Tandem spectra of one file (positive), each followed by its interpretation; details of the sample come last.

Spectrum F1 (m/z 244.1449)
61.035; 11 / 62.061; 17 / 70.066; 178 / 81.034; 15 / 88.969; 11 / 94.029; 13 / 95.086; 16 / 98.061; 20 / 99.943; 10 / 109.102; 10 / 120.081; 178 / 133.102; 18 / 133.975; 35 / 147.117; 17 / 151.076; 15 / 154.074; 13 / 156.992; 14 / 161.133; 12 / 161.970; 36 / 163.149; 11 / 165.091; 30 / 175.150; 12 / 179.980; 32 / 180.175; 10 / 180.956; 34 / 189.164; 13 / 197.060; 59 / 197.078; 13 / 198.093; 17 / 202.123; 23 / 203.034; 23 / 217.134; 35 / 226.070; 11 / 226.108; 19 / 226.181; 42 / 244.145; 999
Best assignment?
Ion formula probably C14H18N3O+. Elutes at 13.7 min.
Peak formulas, by exact mass: m/z 62.061 C2H8NO+ | m/z 70.066 C4H8N+ | m/z 81.034 C5H5O+ | m/z 94.029 C5H4NO+ | m/z 95.086 C7H11+ | m/z 98.061 C5H8NO+ | m/z 109.102 C8H13+ | m/z 120.081 C8H10N+ | m/z 133.102 C10H13+ | m/z 147.117 C11H15+ | m/z 161.133 C12H17+ | m/z 202.123 C13H16NO+ | m/z 217.134 C13H17N2O+ | m/z 244.145 precursor

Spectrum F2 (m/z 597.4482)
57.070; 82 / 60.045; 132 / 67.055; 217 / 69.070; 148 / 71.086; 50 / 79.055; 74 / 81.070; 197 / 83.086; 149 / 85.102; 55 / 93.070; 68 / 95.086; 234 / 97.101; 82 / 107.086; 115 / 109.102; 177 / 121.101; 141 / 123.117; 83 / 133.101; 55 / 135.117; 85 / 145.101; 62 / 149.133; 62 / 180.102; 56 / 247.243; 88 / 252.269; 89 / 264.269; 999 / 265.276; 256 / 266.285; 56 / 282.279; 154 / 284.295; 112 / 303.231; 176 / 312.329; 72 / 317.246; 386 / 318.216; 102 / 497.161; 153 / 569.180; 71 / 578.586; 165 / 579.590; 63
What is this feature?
Ion formula probably C36H62NaO5+. This ion alone may not settle the call. Elutes at 13.7 min.

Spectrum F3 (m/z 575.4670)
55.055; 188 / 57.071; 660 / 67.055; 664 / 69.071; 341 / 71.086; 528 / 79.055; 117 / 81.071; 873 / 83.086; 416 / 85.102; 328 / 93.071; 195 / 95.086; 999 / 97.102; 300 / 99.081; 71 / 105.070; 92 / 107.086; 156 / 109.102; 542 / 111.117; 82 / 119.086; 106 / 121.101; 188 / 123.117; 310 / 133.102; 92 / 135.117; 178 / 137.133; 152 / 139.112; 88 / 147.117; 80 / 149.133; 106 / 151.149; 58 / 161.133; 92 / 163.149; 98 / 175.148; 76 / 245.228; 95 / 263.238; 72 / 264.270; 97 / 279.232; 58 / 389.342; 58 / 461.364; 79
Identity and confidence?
Ion formula probably C36H63O5+. Elutes at 13.6 min.
Peak formulas, by exact mass: m/z 55.055 C4H7+ | m/z 57.071 C4H9+ | m/z 67.055 C5H7+ | m/z 69.071 C5H9+ | m/z 71.086 C5H11+ | m/z 79.055 C6H7+ | m/z 81.071 C6H9+ | m/z 83.086 C6H11+ | m/z 85.102 C6H13+ | m/z 93.071 C7H9+ | m/z 95.086 C7H11+ | m/z 97.102 C7H13+ | m/z 99.081 C6H11O+ | m/z 105.070 C8H9+ | m/z 107.086 C8H11+ | m/z 109.102 C8H13+ | m/z 111.117 C8H15+ | m/z 119.086 C9H11+ | m/z 121.101 C9H13+ | m/z 123.117 C9H15+ | m/z 133.102 C10H13+ | m/z 135.117 C10H15+ | m/z 137.133 C10H17+ | m/z 139.112 C9H15O+ | m/z 147.117 C11H15+ | m/z 149.133 C11H17+ | m/z 151.149 C11H19+ | m/z 161.133 C12H17+ | m/z 163.149 C12H19+ | m/z 175.148 C13H19+ | m/z 245.228 C18H29+ | m/z 263.238 C18H31O+ | m/z 279.232 C18H31O2+ | m/z 389.342 C26H45O2+ | m/z 461.364 C29H49O4+

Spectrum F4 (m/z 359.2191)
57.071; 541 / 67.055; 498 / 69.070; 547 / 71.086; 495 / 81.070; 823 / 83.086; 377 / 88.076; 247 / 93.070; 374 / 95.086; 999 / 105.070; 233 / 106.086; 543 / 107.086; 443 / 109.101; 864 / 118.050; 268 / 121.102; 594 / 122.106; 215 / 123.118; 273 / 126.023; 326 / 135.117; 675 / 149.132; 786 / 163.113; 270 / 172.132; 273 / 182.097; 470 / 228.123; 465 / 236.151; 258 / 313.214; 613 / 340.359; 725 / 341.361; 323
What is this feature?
Ion formula probably C20H32NaO4+. This ion alone may not settle the call. Elutes at 13.7 min.
Peak formulas, by exact mass: m/z 57.071 C4H9+ | m/z 67.055 C5H7+ | m/z 69.070 C5H9+ | m/z 71.086 C5H11+ | m/z 81.070 C6H9+ | m/z 83.086 C6H11+ | m/z 93.070 C7H9+ | m/z 95.086 C7H11+ | m/z 105.070 C8H9+ | m/z 107.086 C8H11+ | m/z 109.101 C8H13+ | m/z 121.102 C9H13+ | m/z 123.118 C9H15+ | m/z 135.117 C10H15+ | m/z 149.132 C11H17+ | m/z 163.113 C11H15O+

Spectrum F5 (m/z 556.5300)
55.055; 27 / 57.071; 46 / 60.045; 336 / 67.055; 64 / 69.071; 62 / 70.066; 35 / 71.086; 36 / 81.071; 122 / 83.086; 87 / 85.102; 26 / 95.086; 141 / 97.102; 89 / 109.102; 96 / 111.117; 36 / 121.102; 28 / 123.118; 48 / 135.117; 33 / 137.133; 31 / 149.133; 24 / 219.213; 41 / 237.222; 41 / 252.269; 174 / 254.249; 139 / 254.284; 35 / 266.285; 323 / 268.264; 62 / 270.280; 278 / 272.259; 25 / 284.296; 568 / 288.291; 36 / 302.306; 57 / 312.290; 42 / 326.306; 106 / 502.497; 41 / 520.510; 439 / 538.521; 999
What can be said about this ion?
Likely the lipid Cer 34:0;O3 (C34H69NO4, [M+H]+). Elutes at 13.7 min.
Peak formulas, by exact mass: m/z 57.071 C4H9+ | m/z 60.045 C2H6NO+ | m/z 67.055 C5H7+ | m/z 69.071 C5H9+ | m/z 81.071 C6H9+ | m/z 83.086 C6H11+ | m/z 95.086 C7H11+ | m/z 97.102 C7H13+ | m/z 109.102 C8H13+ | m/z 123.118 C9H15+ | m/z 237.222 C16H29O+ | m/z 252.269 C17H34N+ | m/z 254.249 C16H32NO+ | m/z 266.285 C18H36N+ | m/z 268.264 C17H34NO+ | m/z 270.280 C17H36NO+ | m/z 284.296 C18H38NO+ | m/z 302.306 C18H40NO2+ | m/z 312.290 C19H38NO2+ | m/z 326.306 C20H40NO2+ | m/z 520.510 C34H66NO2+ | m/z 538.521 C34H68NO3+

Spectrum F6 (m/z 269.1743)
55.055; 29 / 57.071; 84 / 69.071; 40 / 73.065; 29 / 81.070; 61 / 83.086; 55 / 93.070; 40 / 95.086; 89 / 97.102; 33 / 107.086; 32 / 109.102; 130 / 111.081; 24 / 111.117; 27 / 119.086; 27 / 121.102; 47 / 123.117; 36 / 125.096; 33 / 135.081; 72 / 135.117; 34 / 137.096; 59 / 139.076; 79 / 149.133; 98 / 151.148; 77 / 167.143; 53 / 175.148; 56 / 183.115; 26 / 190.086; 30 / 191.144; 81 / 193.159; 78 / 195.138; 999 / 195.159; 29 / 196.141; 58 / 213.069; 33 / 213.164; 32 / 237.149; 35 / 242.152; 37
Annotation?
Ion C15H25O4+, likely [M+H]+ of C15H24O4; structure open. Elutes at 13.7 min.
Peak formulas, by exact mass: m/z 57.071 C4H9+ | m/z 69.071 C5H9+ | m/z 81.070 C6H9+ | m/z 83.086 C6H11+ | m/z 93.070 C7H9+ | m/z 95.086 C7H11+ | m/z 109.102 C8H13+ | m/z 121.102 C9H13+ | m/z 135.081 C9H11O+ | m/z 137.096 C9H13O+ | m/z 139.076 C8H11O2+ | m/z 149.133 C11H17+ | m/z 151.148 C11H19+ | m/z 167.143 C11H19O+ | m/z 175.148 C13H19+ | m/z 191.144 C13H19O+ | m/z 193.159 C13H21O+ | m/z 195.138 C12H19O2+

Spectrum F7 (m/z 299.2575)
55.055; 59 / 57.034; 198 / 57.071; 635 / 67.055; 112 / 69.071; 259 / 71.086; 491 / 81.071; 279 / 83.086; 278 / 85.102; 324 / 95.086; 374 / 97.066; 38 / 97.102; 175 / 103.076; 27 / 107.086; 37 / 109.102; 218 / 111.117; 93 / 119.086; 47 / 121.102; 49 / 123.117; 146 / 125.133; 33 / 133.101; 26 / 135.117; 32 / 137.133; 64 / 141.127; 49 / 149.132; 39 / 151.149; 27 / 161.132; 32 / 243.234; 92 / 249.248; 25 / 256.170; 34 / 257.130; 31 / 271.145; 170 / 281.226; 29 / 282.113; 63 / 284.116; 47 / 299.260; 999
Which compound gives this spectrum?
A weak lead: MG 15:0, C18H36O4, [M+H-H2O]+. Elutes at 13.6 min.
Peak formulas, by exact mass: m/z 55.055 C4H7+ | m/z 57.034 C3H5O+ | m/z 57.071 C4H9+ | m/z 67.055 C5H7+ | m/z 69.071 C5H9+ | m/z 71.086 C5H11+ | m/z 81.071 C6H9+ | m/z 83.086 C6H11+ | m/z 85.102 C6H13+ | m/z 95.086 C7H11+ | m/z 97.066 C6H9O+ | m/z 97.102 C7H13+ | m/z 103.076 C5H11O2+ | m/z 107.086 C8H11+ | m/z 109.102 C8H13+ | m/z 111.117 C8H15+ | m/z 119.086 C9H11+ | m/z 121.102 C9H13+ | m/z 123.117 C9H15+ | m/z 125.133 C9H17+ | m/z 133.101 C10H13+ | m/z 135.117 C10H15+ | m/z 137.133 C10H17+ | m/z 141.127 C9H17O+ | m/z 149.132 C11H17+ | m/z 151.149 C11H19+ | m/z 161.132 C12H17+ | m/z 299.260 precursor

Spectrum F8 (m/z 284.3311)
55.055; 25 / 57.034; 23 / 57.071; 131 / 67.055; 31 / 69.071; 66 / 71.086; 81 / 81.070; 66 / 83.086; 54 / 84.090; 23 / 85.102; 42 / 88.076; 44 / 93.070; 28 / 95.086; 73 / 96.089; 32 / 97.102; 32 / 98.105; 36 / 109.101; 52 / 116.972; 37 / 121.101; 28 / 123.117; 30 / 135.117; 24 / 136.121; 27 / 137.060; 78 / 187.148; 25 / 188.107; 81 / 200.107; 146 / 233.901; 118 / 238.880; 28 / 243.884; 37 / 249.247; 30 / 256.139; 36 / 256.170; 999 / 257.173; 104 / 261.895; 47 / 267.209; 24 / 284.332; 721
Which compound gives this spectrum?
Low-mass fragments fit 83.086 C6H11+, 81.070 C6H9+, 69.071 C5H9+. Elutes at 13.7 min.

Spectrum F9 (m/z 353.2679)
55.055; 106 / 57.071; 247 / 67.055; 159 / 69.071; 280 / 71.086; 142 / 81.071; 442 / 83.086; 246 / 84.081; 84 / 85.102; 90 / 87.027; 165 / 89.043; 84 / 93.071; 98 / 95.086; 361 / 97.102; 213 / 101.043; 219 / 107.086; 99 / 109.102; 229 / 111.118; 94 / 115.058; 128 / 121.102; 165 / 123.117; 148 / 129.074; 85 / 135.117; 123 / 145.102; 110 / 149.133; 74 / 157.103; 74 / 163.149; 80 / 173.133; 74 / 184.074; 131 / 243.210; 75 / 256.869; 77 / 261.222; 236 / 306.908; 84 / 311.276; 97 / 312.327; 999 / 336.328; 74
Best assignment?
Ion formula C21H37O4+; adduct and structure open. Elutes at 13.7 min.
Peak formulas, by exact mass: m/z 55.055 C4H7+ | m/z 57.071 C4H9+ | m/z 67.055 C5H7+ | m/z 69.071 C5H9+ | m/z 71.086 C5H11+ | m/z 81.071 C6H9+ | m/z 83.086 C6H11+ | m/z 85.102 C6H13+ | m/z 93.071 C7H9+ | m/z 95.086 C7H11+ | m/z 97.102 C7H13+ | m/z 107.086 C8H11+ | m/z 109.102 C8H13+ | m/z 111.118 C8H15+ | m/z 121.102 C9H13+ | m/z 123.117 C9H15+ | m/z 135.117 C10H15+ | m/z 145.102 C11H13+ | m/z 149.133 C11H17+ | m/z 157.103 C12H13+ | m/z 163.149 C12H19+ | m/z 173.133 C13H17+ | m/z 184.074 C9H12O4+• | m/z 261.222 C18H29O+

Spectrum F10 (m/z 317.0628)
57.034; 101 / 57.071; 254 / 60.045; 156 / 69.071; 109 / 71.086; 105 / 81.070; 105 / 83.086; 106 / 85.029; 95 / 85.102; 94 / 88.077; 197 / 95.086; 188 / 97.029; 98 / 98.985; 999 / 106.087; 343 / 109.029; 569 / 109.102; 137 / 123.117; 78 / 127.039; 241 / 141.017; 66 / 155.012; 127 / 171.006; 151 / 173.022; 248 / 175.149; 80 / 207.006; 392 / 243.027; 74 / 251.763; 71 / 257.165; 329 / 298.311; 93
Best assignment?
Ion C9H18O10P+, likely [M+H]+ of C9H17O10P; structure open. Elutes at 13.6 min.
Peak formulas, by exact mass: m/z 57.034 C3H5O+ | m/z 57.071 C4H9+ | m/z 69.071 C5H9+ | m/z 71.086 C5H11+ | m/z 81.070 C6H9+ | m/z 83.086 C6H11+ | m/z 85.029 C4H5O2+ | m/z 85.102 C6H13+ | m/z 95.086 C7H11+ | m/z 97.029 C5H5O2+ | m/z 98.985 H4O4P+ | m/z 109.029 C6H5O2+ | m/z 109.102 C8H13+ | m/z 127.039 C6H7O3+ | m/z 155.012 C3H8O5P+ | m/z 171.006 C3H8O6P+ | m/z 173.022 C3H10O6P+ | m/z 207.006 C6H8O6P+ | m/z 243.027 C6H12O8P+

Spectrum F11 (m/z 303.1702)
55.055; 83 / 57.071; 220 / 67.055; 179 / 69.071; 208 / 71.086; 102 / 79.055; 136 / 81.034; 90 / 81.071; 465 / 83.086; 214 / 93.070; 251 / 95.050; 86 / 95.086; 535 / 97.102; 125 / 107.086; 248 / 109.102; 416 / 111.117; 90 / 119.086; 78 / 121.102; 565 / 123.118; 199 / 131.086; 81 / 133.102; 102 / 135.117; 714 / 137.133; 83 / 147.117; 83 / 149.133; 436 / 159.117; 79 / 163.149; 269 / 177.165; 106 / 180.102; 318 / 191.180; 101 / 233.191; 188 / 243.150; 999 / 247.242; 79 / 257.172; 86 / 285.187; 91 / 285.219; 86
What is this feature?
Ion formula probably C17H23N2O3+. The call may need more than this one scan. Elutes at 13.6 min.
Peak formulas, by exact mass: m/z 55.055 C4H7+ | m/z 57.071 C4H9+ | m/z 67.055 C5H7+ | m/z 69.071 C5H9+ | m/z 71.086 C5H11+ | m/z 79.055 C6H7+ | m/z 81.034 C5H5O+ | m/z 81.071 C6H9+ | m/z 83.086 C6H11+ | m/z 93.070 C7H9+ | m/z 95.050 C6H7O+ | m/z 95.086 C7H11+ | m/z 97.102 C7H13+ | m/z 107.086 C8H11+ | m/z 109.102 C8H13+ | m/z 111.117 C8H15+ | m/z 119.086 C9H11+ | m/z 121.102 C9H13+ | m/z 123.118 C9H15+ | m/z 131.086 C10H11+ | m/z 133.102 C10H13+ | m/z 135.117 C10H15+ | m/z 137.133 C10H17+ | m/z 147.117 C11H15+ | m/z 149.133 C11H17+ | m/z 159.117 C12H15+ | m/z 163.149 C12H19+ | m/z 177.165 C13H21+ | m/z 180.102 C10H14NO2+ | m/z 191.180 C14H23+ | m/z 243.150 C15H19N2O+
Candidates for C17H22N2O3 [M+H]+, with the chance of each: 0.09 CCC1=C(C)C(=O)NC1=Cc1[nH]c(C)c(CCC(=O)O)c1C | 0.03 C=CC1=C(C)C(Cc2[nH]cc(CCC(=O)OC)c2C)NC1=O | 0.88 something else

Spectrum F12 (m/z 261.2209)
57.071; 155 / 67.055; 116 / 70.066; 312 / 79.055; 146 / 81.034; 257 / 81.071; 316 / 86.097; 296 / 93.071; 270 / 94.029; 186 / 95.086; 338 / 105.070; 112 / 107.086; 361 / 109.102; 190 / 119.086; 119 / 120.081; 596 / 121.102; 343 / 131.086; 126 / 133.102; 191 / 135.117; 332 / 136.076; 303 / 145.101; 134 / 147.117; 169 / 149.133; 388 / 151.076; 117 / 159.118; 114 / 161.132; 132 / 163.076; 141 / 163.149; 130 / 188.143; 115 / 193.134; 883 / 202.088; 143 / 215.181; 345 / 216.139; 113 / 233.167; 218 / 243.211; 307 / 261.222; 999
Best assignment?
Mass differences fit H2O to 243.211, C2H6O to 215.181. Low-mass fragments fit 163.149 C12H19+, 159.118 C12H15+, 147.117 C11H15+, 145.101 C11H13+, 135.117 C10H15+, 133.102 C10H13+, 131.086 C10H11+, 121.102 C9H13+, 119.086 C9H11+, 109.102 C8H13+, 107.086 C8H11+, 105.070 C8H9+, 95.086 C7H11+, 93.071 C7H9+, 81.034 C5H5O+, 79.055 C6H7+, 67.055 C5H7+. Elutes at 13.7 min.

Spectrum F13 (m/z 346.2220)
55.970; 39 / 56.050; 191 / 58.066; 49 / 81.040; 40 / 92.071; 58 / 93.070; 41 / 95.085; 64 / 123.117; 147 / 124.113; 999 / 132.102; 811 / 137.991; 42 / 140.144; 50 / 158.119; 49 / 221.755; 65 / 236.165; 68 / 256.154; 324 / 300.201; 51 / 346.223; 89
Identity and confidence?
Low-mass fragments fit 132.102 C6H14NO2+, 124.113 C8H14N+, 95.085 C7H11+, 92.071 C3H10NO2+, 56.050 C3H6N+. Elutes at 13.6 min.

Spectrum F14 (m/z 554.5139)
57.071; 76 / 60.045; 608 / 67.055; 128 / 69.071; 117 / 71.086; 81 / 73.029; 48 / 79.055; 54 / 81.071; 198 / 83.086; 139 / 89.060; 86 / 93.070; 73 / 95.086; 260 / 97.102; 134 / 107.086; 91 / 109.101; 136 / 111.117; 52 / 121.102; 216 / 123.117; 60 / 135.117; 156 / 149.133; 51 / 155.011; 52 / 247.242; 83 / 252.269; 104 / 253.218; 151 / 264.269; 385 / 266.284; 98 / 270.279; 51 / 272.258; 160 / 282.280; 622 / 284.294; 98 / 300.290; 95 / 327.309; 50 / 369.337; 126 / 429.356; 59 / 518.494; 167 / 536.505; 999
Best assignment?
Ion C34H68NO4+, likely [M+H]+ of C34H67NO4; structure open. Elutes at 13.7 min.
Peak formulas, by exact mass: m/z 57.071 C4H9+ | m/z 60.045 C2H6NO+ | m/z 67.055 C5H7+ | m/z 69.071 C5H9+ | m/z 71.086 C5H11+ | m/z 73.029 C3H5O2+ | m/z 79.055 C6H7+ | m/z 81.071 C6H9+ | m/z 83.086 C6H11+ | m/z 93.070 C7H9+ | m/z 95.086 C7H11+ | m/z 97.102 C7H13+ | m/z 107.086 C8H11+ | m/z 109.101 C8H13+ | m/z 111.117 C8H15+ | m/z 121.102 C9H13+ | m/z 123.117 C9H15+ | m/z 135.117 C10H15+ | m/z 149.133 C11H17+ | m/z 247.242 C18H31+ | m/z 252.269 C17H34N+ | m/z 253.218 C16H29O2+ | m/z 264.269 C18H34N+ | m/z 282.280 C18H36NO+ | m/z 300.290 C18H38NO2+ | m/z 369.337 C23H45O3+ | m/z 518.494 C34H64NO2+ | m/z 536.505 C34H66NO3+

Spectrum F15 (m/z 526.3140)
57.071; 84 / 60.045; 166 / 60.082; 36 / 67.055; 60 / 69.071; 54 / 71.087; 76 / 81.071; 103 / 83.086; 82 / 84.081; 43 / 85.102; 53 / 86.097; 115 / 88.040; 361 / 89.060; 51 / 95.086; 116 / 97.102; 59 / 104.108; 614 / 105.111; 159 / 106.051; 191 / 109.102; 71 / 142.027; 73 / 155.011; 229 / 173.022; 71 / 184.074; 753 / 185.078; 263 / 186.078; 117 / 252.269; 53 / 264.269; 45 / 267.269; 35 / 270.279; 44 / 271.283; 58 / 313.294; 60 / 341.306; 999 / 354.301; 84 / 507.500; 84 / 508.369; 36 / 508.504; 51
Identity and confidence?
A weak lead: LPS 18:0, C24H48NO9P, [M+H]+. Elutes at 13.6 min.
Peak formulas, by exact mass: m/z 57.071 C4H9+ | m/z 60.045 C2H6NO+ | m/z 67.055 C5H7+ | m/z 69.071 C5H9+ | m/z 71.087 C5H11+ | m/z 81.071 C6H9+ | m/z 83.086 C6H11+ | m/z 84.081 C5H10N+ | m/z 85.102 C6H13+ | m/z 86.097 C5H12N+ | m/z 88.040 C3H6NO2+ | m/z 89.060 C4H9O2+ | m/z 95.086 C7H11+ | m/z 97.102 C7H13+ | m/z 104.108 C5H14NO+ | m/z 106.051 C3H8NO3+ | m/z 109.102 C8H13+ | m/z 142.027 C2H9NO4P+ | m/z 155.011 C3H8O5P+ | m/z 173.022 C3H10O6P+ | m/z 184.074 C5H15NO4P+ | m/z 252.269 C17H34N+ | m/z 264.269 C18H34N+ | m/z 341.306 C21H41O3+ | m/z 354.301 C21H40NO3+

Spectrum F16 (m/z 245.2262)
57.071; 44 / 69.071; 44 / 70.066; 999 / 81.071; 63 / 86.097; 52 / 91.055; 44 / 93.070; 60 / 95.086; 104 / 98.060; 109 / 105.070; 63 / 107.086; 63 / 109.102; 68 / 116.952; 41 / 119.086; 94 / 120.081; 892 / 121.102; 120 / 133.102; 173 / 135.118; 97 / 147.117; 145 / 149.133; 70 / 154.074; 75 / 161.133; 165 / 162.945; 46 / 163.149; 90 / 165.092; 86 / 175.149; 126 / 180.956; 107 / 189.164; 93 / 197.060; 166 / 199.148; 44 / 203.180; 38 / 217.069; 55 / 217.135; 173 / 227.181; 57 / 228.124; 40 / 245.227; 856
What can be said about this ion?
Low-mass fragments fit 163.149 C12H19+, 161.133 C12H17+, 149.133 C11H17+, 147.117 C11H15+, 135.118 C10H15+, 133.102 C10H13+, 121.102 C9H13+, 119.086 C9H11+, 109.102 C8H13+, 107.086 C8H11+, 105.070 C8H9+, 95.086 C7H11+, 93.070 C7H9+, 81.071 C6H9+. Elutes at 13.7 min.

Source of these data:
Source given for the study: cereal vinegar sediment (food)
Mass spectrometer: Q Exactive HF-X
Preparation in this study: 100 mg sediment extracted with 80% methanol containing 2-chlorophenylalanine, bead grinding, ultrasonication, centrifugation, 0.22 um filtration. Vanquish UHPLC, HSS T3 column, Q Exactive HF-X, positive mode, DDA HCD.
Method: positive mode, HSS T3, Q Exactive HF-X
Material: cereal vinegar sediment
Extract: 80% methanol
Study: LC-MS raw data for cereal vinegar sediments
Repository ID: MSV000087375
